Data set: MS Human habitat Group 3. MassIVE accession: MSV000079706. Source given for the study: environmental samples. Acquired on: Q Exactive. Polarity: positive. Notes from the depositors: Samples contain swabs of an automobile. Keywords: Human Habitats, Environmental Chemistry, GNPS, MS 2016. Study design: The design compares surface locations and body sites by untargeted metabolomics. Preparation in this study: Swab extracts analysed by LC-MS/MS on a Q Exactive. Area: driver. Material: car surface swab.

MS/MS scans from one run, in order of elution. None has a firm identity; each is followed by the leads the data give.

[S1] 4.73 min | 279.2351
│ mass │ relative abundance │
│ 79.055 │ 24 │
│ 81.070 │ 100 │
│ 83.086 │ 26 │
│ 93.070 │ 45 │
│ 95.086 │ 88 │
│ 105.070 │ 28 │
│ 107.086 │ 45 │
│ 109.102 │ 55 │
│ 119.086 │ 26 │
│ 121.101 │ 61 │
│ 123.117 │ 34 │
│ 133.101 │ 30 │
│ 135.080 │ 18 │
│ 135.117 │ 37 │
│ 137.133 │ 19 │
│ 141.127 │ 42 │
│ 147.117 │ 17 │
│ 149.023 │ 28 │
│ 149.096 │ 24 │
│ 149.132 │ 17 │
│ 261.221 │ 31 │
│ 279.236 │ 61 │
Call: Low-mass fragments fit 79.055 C6H7+.

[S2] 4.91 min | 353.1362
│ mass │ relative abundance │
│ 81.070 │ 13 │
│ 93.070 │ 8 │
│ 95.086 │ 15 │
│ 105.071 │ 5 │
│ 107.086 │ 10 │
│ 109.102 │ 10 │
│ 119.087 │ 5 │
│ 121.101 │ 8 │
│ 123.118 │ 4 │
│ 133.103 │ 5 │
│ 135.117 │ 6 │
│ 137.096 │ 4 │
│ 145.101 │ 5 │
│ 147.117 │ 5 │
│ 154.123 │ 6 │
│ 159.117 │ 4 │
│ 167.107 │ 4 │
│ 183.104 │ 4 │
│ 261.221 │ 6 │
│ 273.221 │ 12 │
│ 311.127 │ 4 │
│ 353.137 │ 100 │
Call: Best ion formula, uncertain: C19H22NaO5+. Confidence 0.79.
Peak assignments: 81.070 = C6H9+; 93.070 = C7H9+; 95.086 = C7H11+; 107.086 = C8H11+; 109.102 = C8H13+; 121.101 = C9H13+; 135.117 = C10H15+; 137.096 = C9H13O+; 145.101 = C11H13+; 147.117 = C11H15+; 159.117 = C12H15+; 167.107 = C10H15O2+; 311.127 = C17H20NaO4+; 353.137 = precursor

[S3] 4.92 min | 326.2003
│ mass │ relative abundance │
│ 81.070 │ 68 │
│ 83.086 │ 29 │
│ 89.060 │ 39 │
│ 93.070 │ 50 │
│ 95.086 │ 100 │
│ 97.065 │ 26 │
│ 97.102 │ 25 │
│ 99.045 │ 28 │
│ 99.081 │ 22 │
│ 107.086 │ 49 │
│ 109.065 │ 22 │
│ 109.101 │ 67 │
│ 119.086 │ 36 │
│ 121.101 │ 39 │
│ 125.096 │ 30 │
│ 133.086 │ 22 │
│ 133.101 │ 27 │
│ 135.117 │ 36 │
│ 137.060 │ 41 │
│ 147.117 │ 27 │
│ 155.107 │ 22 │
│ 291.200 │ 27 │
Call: Low-mass fragments fit 147.117 C11H15+, 135.117 C10H15+, 121.101 C9H13+, 119.086 C9H11+, 109.101 C8H13+, 109.065 C7H9O+, 107.086 C8H11+, 99.081 C6H11O+, 99.045 C5H7O2+, 97.102 C7H13+, 97.065 C6H9O+, 95.086 C7H11+, 93.070 C7H9+, 89.060 C4H9O2+, 83.086 C6H11+, 81.070 C6H9+. Often a marker: 89.060 (polyethylene glycol unit); isomers are possible. Candidate ion formulas, none certain: C14H32NO5S+, score 0.36.

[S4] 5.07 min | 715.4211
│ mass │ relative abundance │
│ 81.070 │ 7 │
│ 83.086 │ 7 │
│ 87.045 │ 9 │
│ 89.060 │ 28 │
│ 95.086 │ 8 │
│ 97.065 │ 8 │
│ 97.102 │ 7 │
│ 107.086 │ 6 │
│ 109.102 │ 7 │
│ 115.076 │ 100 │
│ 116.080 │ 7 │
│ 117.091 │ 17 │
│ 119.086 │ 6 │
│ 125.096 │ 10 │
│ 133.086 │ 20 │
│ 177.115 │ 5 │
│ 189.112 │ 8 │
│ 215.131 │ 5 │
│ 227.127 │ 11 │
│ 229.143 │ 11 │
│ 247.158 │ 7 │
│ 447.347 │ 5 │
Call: Low-mass fragments fit 119.086 C9H11+, 117.091 C6H13O2+, 115.076 C6H11O2+, 109.102 C8H13+, 107.086 C8H11+, 97.102 C7H13+, 97.065 C6H9O+, 95.086 C7H11+, 89.060 C4H9O2+, 87.045 C4H7O2+, 83.086 C6H11+, 81.070 C6H9+. Often a marker: 89.060 (polyethylene glycol unit); isomers are possible. Candidate ion formulas, none certain: C32H63N2O15+, score 0.09.

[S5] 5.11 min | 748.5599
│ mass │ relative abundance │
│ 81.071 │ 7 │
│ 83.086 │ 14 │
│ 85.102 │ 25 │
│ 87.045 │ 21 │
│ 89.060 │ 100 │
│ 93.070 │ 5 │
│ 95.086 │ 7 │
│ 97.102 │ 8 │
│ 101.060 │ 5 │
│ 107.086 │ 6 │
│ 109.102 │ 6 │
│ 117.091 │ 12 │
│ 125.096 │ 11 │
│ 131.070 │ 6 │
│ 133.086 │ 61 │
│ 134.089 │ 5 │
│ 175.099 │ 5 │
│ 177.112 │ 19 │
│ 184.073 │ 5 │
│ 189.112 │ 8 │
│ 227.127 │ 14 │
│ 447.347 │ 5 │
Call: Low-mass fragments fit 117.091 C6H13O2+, 109.102 C8H13+, 107.086 C8H11+, 101.060 C5H9O2+, 97.102 C7H13+, 95.086 C7H11+, 93.070 C7H9+, 89.060 C4H9O2+, 87.045 C4H7O2+, 85.102 C6H13+, 83.086 C6H11+, 81.071 C6H9+. Often a marker: 89.060 (polyethylene glycol unit); isomers are possible. Candidate ion formulas, none certain: C40H78NO11+, score 0.20.

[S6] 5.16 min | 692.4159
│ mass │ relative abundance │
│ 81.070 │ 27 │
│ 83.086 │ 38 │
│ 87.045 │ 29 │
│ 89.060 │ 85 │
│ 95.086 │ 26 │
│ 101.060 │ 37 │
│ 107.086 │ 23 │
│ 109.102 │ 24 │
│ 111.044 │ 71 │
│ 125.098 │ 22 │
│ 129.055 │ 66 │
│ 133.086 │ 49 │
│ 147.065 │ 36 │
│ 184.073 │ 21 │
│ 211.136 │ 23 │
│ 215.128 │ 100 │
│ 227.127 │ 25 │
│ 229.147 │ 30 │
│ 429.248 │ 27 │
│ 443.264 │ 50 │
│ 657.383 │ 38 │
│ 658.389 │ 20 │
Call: Low-mass fragments fit 111.044 C6H7O2+, 109.102 C8H13+, 107.086 C8H11+, 101.060 C5H9O2+, 95.086 C7H11+, 89.060 C4H9O2+, 87.045 C4H7O2+, 83.086 C6H11+, 81.070 C6H9+. Often a marker: 89.060 (polyethylene glycol unit); isomers are possible.

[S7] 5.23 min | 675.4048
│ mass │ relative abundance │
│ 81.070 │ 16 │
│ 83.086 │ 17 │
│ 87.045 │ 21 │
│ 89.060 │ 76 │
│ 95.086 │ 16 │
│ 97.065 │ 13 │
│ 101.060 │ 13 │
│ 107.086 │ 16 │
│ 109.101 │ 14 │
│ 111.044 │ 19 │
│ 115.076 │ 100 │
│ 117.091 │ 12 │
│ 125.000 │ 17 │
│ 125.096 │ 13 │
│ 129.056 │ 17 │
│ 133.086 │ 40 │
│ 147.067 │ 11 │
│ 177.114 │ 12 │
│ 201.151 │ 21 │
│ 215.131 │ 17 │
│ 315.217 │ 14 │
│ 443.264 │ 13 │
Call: Low-mass fragments fit 115.076 C6H11O2+, 111.044 C6H7O2+, 109.101 C8H13+, 107.086 C8H11+, 101.060 C5H9O2+, 97.065 C6H9O+, 95.086 C7H11+, 89.060 C4H9O2+, 87.045 C4H7O2+, 83.086 C6H11+, 81.070 C6H9+. Often a marker: 89.060 (polyethylene glycol unit); isomers are possible.

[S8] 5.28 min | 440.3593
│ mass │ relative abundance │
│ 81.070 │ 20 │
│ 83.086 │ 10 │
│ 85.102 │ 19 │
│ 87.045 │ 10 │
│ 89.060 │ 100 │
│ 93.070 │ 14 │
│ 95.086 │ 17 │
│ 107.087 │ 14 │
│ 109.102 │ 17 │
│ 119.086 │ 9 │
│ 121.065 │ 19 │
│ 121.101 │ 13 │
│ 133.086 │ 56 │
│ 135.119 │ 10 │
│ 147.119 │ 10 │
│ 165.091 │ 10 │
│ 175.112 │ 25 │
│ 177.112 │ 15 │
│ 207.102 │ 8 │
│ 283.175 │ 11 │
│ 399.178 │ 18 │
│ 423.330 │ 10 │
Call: C22H50NO7+; most likely C22H46O7 as [M+NH4]+. No structure assigned. Likely class: Organooxygen compounds. A better scan would help confirm this. Confidence 0.92.
Candidates for C22H46O7 [M+NH4]+, with the chance of each: CCCCCCCCCCOCCOCCOCCOCCOCCOCCO: 0.41; CC(C)CCCCCCCOCCOCCOCCOCCOCCOCCO: 0.05; other: 0.54
Peak assignments: 81.070 = C6H9+; 83.086 = C6H11+; 85.102 = C6H13+; 87.045 = C4H7O2+; 89.060 = C4H9O2+; 93.070 = C7H9+; 95.086 = C7H11+; 109.102 = C8H13+; 119.086 = C9H11+; 121.065 = C8H9O+; 121.101 = C9H13+; 165.091 = C10H13O2+; 175.112 = C12H15O+; 177.112 = C8H17O4+; 283.175 = C12H27O7+; 423.330 = C22H47O7+

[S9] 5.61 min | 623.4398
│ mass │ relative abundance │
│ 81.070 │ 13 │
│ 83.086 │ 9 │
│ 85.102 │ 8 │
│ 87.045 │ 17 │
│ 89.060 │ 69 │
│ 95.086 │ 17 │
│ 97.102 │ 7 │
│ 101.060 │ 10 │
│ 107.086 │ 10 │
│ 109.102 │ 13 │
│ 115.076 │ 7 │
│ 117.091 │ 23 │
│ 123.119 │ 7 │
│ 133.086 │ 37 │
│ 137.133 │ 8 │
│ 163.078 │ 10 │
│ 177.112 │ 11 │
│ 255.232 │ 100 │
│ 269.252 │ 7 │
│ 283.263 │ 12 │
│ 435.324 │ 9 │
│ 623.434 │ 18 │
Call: Low-mass fragments fit 137.133 C10H17+, 117.091 C6H13O2+, 115.076 C6H11O2+, 109.102 C8H13+, 107.086 C8H11+, 101.060 C5H9O2+, 97.102 C7H13+, 95.086 C7H11+, 89.060 C4H9O2+, 87.045 C4H7O2+, 85.102 C6H13+, 83.086 C6H11+, 81.070 C6H9+. Often a marker: 89.060 (polyethylene glycol unit); isomers are possible. Candidate ion formulas, none certain: C33H59N4O7+, score 0.09.

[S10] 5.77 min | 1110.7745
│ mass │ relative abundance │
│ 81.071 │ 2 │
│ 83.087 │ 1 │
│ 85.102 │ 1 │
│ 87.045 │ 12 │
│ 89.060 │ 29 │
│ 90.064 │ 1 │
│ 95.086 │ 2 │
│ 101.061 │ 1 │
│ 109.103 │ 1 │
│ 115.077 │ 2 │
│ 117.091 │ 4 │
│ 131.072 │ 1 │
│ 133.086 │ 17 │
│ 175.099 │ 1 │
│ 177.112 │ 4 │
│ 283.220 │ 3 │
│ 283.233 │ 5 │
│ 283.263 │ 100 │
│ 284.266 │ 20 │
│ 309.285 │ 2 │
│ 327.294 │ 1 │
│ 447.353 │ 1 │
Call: Low-mass fragments fit 89.060 C4H9O2+, 87.045 C4H7O2+. Often a marker: 89.060 (polyethylene glycol unit); isomers are possible.

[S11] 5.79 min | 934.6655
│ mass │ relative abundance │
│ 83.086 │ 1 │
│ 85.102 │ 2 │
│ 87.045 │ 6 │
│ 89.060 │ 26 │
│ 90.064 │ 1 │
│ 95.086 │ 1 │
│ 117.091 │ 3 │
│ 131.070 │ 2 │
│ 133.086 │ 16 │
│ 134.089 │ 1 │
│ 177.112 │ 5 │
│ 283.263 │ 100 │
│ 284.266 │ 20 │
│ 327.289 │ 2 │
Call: Likely CCCCCCCCCCCCCCCC(=O)OCCOCCOCCOCCOCCOCCOCCOCCOCCOCCOCCOCCOCCOCCOCCO or a close isomer (C46H92O17, [M+NH4]+). Likely class: Fatty Acyls. Confidence 0.71.
Candidates for C46H92O17 [M+NH4]+, with the chance of each: CCCCCCCCCCCCCCCC(=O)OCCOCCOCCOCCOCCOCCOCCOCCOCCOCCOCCOCCOCCOCCOCCO: 0.71; other: 0.29
Peak assignments: 87.045 = C4H7O2+; 89.060 = C4H9O2+; 177.112 = C8H17O4+; 283.263 = C18H35O2+

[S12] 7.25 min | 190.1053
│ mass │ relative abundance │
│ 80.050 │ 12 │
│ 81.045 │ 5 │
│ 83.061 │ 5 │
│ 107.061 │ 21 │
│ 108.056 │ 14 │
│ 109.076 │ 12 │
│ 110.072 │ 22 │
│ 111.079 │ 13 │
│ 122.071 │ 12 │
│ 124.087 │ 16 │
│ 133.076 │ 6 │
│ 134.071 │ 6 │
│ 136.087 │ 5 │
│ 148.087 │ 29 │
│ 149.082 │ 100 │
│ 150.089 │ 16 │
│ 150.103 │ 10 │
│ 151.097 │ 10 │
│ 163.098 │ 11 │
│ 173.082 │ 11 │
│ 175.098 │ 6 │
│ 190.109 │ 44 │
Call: Low-mass fragments fit 136.087 C7H10N3+, 124.087 C6H10N3+, 109.076 C6H9N2+, 107.061 C6H7N2+, 81.045 C4H5N2+.

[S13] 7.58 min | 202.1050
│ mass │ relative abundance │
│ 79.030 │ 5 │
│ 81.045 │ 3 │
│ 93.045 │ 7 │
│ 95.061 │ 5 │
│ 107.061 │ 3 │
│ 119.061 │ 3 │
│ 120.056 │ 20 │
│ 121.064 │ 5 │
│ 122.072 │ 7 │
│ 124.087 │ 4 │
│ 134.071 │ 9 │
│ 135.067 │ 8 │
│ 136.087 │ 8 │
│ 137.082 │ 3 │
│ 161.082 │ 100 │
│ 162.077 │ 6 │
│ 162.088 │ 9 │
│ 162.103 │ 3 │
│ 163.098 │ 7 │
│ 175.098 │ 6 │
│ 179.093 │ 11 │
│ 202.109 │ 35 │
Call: Low-mass fragments fit 136.087 C7H10N3+, 134.071 C7H8N3+, 93.045 C5H5N2+.

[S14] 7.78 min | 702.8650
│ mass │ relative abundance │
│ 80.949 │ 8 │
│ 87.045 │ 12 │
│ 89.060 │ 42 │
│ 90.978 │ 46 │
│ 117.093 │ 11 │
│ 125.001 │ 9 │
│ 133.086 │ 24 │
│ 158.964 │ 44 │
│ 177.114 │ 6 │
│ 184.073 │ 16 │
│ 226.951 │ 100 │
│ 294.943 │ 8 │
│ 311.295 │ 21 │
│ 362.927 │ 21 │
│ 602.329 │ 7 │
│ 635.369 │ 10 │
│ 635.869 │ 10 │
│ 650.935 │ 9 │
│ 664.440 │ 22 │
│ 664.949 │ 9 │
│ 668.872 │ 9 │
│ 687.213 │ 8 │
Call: Low-mass fragments fit 89.060 C4H9O2+, 87.045 C4H7O2+. Often a marker: 89.060 (polyethylene glycol unit); isomers are possible.

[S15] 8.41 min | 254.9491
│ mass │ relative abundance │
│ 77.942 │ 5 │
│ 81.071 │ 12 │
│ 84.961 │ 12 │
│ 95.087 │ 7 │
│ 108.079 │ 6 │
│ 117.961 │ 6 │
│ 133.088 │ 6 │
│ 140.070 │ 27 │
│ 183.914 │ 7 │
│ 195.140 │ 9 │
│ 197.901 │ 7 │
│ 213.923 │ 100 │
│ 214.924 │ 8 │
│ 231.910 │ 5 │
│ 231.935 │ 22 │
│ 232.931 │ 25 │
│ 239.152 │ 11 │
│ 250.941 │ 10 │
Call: Likely inorganic or metal-containing ion. Confidence 0.80.
